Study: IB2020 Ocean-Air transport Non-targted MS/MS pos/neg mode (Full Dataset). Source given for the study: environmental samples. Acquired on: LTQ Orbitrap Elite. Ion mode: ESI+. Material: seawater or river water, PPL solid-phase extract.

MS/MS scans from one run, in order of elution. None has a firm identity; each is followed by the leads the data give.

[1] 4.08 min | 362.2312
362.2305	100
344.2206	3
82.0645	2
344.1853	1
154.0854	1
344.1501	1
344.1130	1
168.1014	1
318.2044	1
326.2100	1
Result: Composition C21H32NO4+; not identified further. This scan alone may not settle the call.

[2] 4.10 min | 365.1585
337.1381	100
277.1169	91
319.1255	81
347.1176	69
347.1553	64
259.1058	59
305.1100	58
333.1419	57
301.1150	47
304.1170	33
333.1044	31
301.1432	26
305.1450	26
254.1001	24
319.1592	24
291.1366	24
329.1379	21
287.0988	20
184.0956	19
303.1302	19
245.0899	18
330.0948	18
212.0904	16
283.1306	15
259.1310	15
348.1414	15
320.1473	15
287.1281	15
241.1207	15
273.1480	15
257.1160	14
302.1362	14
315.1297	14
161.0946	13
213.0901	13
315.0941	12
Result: Composition C19H25O7+; not identified further. This scan alone may not settle the call.

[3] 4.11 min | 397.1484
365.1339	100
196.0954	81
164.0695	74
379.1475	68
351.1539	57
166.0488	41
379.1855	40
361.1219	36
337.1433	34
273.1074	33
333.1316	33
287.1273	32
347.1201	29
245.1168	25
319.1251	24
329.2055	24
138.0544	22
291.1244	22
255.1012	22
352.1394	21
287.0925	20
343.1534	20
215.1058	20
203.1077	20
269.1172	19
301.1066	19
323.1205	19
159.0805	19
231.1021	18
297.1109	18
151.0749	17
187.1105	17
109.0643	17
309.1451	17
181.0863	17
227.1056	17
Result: Ion formula probably C19H25O9+. This scan alone may not settle the call.

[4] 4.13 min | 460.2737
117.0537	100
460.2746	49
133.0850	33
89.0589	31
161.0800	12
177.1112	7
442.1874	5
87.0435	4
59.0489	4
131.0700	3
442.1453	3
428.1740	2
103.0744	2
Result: [M+NH4]+ of C19H38O11, probably COC(=O)COCCOCCOCCOCCOCCOCCOCCOCCO. Class: Carboxylic acids and derivatives.
Ranked candidates for C19H38O11 [M+NH4]+: COC(=O)COCCOCCOCCOCCOCCOCCOCCOCCO (0.74); O=C(O)CCOCCOCCOCCOCCOCCOCCOCCOCCO (0.05); none of these (0.21)

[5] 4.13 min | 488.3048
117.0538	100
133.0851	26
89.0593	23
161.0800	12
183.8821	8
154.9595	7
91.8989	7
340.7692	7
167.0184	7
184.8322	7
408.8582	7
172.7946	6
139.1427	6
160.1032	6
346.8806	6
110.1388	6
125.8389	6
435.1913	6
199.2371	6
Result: C21H46NO11+; most likely C21H42O11 as [M+NH4]+. No structure assigned. This scan alone may not settle the call.
Ranked candidates for C21H42O11 [M+NH4]+: CCOC(=O)CCOCCOCCOCCOCCOCCOCCOCCOCCO (0.10); CCOCCOCCOCCOCCOCCOCCOCCOCCOCC(=O)OC (0.10); none of these (0.80)

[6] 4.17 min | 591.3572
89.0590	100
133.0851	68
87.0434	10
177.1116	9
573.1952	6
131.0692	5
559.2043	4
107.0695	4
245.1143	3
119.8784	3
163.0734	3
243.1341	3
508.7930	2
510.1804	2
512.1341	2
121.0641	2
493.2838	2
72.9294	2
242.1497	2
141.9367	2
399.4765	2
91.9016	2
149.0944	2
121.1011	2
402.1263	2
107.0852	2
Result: Fragments: 177.1116 C8H17O4+, 133.0851 C6H13O3+, 89.0590 C4H9O2+, 87.0434 C4H7O2+. [M+H]+ of C26H54O14, probably HO-PEG13-OH, OCCOCCOCCOCCOCCOCCOCCOCCOCCOCCOCCOCCOCCO. Class: Organooxygen compounds.
Ranked candidates for C26H54O14 [M+H]+: HO-PEG13-OH, OCCOCCOCCOCCOCCOCCOCCOCCOCCOCCOCCOCCOCCO (0.78); none of these (0.22)

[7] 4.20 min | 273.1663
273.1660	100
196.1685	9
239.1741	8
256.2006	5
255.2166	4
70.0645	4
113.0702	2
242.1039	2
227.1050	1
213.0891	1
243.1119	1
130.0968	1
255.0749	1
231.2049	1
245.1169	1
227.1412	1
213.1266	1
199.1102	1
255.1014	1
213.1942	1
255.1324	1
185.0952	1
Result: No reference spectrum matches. Formula: undetermined. Small ions: 130.0968 C5H12N3O+, 113.0702 C5H9N2O+, 70.0645 C4H8N+.

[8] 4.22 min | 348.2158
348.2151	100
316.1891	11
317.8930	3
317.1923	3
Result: Ion formula probably C20H30NO4+.

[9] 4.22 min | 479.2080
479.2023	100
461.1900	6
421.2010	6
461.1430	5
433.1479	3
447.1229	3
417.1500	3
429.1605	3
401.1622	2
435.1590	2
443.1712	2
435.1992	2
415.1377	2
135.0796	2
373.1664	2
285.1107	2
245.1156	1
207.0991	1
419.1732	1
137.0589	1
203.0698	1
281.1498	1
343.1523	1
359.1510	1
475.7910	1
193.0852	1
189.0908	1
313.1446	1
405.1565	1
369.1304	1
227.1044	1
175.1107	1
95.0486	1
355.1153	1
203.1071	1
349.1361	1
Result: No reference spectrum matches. Formula: undetermined. Small ions: 137.0589 C8H9O2+, 135.0796 C9H11O+, 95.0486 C6H7O+.

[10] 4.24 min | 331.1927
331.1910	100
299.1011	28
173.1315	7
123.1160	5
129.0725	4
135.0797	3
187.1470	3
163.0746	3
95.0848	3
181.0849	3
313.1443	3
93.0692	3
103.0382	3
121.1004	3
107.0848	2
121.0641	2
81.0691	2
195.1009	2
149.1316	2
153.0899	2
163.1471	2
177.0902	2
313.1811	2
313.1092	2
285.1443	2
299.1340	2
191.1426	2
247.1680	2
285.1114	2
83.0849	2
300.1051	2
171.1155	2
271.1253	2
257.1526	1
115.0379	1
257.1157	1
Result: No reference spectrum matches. Formula: undetermined. Small ions: 173.1315 C13H17+, 123.1160 C9H15+, 95.0848 C7H11+.

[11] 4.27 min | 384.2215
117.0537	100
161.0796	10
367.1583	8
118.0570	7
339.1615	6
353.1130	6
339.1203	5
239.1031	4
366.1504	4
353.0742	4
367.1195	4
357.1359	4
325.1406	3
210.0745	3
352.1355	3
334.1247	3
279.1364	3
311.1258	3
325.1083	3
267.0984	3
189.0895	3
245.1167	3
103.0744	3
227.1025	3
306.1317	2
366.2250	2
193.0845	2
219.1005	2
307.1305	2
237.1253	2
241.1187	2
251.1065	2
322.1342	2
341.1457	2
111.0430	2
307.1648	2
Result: Peaks explained: 161.0796 C7H13O4+, 117.0537 C5H9O3+. C16H34NO9+; most likely C16H30O9 as [M+NH4]+. No structure assigned.
Ranked candidates for C16H30O9 [M+NH4]+: CCOC(=O)CCOCCOCCOCCOCCOCC(=O)OC (0.48); none of these (0.52)

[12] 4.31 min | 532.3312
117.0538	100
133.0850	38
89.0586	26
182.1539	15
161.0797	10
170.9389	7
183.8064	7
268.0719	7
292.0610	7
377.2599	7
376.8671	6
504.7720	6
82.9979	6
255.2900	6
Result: Peaks explained: 133.0850 C6H13O3+, 117.0538 C5H9O3+, 89.0586 C4H9O2+. C23H50NO12+; most likely C23H46O12 as [M+NH4]+. No structure assigned. Class: Carboxylic acids and derivatives.
Ranked candidates for C23H46O12 [M+NH4]+: CCOCCOCCOCCOCCOCCOCCOCCOCCOCCOCC(=O)OC (0.30); none of these (0.70)

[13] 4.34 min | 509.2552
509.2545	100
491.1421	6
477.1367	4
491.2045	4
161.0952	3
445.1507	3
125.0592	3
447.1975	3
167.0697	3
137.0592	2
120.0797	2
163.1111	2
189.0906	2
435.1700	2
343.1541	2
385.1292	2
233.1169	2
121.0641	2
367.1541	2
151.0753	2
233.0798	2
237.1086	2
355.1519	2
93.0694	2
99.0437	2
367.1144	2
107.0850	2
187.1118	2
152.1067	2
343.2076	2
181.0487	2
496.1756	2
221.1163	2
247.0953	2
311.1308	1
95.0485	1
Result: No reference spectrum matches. Formula: undetermined. Small ions: 167.0697 C9H11O3+, 137.0592 C8H9O2+, 125.0592 C7H9O2+.

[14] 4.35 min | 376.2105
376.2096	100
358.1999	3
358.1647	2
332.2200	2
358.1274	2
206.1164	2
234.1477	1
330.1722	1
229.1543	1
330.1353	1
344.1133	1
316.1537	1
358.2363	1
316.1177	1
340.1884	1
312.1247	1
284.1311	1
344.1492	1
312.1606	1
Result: Composition C21H30NO5+; not identified further. This scan alone may not settle the call.

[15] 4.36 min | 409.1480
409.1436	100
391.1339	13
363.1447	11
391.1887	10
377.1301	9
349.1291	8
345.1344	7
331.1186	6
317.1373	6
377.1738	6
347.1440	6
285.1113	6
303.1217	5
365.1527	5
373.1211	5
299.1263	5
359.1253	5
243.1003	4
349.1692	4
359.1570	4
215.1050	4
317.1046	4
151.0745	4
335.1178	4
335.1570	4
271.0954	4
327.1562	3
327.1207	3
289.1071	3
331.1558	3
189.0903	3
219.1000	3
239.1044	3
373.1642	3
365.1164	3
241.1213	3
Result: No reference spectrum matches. Formula: undetermined. Small ions: 151.0745 C9H11O2+.

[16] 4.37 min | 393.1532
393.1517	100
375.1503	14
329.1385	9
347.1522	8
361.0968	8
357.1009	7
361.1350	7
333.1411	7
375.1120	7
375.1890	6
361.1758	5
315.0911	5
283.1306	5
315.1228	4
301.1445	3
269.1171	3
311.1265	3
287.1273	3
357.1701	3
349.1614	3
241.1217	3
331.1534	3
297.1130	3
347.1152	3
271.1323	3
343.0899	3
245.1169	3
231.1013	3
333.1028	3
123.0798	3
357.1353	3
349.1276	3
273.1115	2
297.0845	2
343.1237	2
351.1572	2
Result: Composition C20H25O8+; not identified further. This scan alone may not settle the call.
